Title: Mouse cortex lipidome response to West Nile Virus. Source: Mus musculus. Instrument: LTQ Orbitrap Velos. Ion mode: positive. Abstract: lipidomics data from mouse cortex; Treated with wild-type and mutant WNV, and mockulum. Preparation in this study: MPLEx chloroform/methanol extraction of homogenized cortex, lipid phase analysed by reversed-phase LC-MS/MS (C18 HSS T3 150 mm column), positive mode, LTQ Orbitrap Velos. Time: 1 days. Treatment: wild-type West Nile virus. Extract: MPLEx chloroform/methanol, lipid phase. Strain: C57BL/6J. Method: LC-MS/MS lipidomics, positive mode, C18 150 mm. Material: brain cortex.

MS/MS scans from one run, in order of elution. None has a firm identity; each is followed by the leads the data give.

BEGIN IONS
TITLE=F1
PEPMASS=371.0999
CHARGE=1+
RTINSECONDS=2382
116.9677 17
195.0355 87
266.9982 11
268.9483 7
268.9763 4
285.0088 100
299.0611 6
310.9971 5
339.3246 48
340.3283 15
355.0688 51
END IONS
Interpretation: Likely siloxane background ion. This scan alone may not settle the call. Estimated probability 0.93.

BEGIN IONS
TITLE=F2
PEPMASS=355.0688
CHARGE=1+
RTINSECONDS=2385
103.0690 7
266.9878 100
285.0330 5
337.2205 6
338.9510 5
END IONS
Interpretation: Likely siloxane background ion. This scan alone may not settle the call. Estimated probability 0.93.

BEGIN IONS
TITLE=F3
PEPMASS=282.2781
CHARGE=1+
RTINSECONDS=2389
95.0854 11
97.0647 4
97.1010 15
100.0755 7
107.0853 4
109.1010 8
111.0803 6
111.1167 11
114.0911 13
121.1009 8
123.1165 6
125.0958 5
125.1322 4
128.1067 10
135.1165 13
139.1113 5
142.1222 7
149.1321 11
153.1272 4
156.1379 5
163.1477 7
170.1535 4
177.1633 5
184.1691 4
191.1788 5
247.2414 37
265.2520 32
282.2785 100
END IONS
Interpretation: Tentatively the lipid FA 18:1 amide (C18H35NO, [M+H]+). Estimated probability 0.53.
Peak formulas, by exact mass: 95.0854 C7H11+ (loss of C11H25NO) | 97.0647 C6H9O+ (loss of C12H27N) | 97.1010 C7H13+ (loss of C11H23NO) | 100.0755 C5H10NO+ (loss of C13H26) | 107.0853 C8H11+ (loss of C10H25NO) | 109.1010 C8H13+ (loss of C10H23NO) | 111.0803 C7H11O+ (loss of C11H25N) | 111.1167 C8H15+ (loss of C10H21NO) | 114.0911 C6H12NO+ (loss of C12H24) | 121.1009 C9H13+ (loss of C9H23NO) | 123.1165 C9H15+ (loss of C9H21NO) | 125.0958 C8H13O+ (loss of C10H23N) | 125.1322 C9H17+ (loss of C9H19NO) | 128.1067 C7H14NO+ (loss of C11H22) | 135.1165 C10H15+ (loss of C8H21NO) | 139.1113 C9H15O+ (loss of C9H21N) | 142.1222 C8H16NO+ (loss of C10H20) | 149.1321 C11H17+ (loss of C7H19NO) | 153.1272 C10H17O+ (loss of C8H19N) | 156.1379 C9H18NO+ (loss of C9H18) | 170.1535 C10H20NO+ (loss of C8H16) | 184.1691 C11H22NO+ (loss of C7H14) | 247.2414 C18H31+ (loss of H2O + NH3) | 265.2520 C18H33O+ (loss of NH3) | 282.2785 C18H36NO+ precursor

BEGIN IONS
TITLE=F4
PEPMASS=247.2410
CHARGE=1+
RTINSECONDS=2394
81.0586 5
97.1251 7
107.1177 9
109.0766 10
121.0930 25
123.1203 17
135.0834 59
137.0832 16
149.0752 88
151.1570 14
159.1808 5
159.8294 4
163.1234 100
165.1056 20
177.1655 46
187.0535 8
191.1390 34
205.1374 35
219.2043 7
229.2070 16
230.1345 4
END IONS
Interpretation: The ion is C18H31+. This scan alone may not settle the call. Much of the strong signal is not assigned to this ion.

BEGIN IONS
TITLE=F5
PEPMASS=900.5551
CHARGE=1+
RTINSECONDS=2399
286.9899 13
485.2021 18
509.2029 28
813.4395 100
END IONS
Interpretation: Tentative composition C47H83NO13P+. This ion alone may not settle the call.

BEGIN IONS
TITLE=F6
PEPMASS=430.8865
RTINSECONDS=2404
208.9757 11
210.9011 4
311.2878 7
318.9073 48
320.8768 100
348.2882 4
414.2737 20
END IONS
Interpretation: Likely inorganic or metal-containing ion. This scan alone may not settle the call. Estimated probability 0.78.

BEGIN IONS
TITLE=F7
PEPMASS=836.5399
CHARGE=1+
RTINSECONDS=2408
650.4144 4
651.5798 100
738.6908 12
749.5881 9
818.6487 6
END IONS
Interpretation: The ion is C46H79NO10P+. This scan alone may not settle the call.

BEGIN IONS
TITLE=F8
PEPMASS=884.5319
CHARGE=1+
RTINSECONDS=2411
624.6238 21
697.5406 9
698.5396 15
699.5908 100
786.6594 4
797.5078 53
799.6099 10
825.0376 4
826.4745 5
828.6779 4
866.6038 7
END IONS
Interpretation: Tentative composition C46H78NO15+. This scan alone may not settle the call. Much of the strong signal is not assigned to this ion.
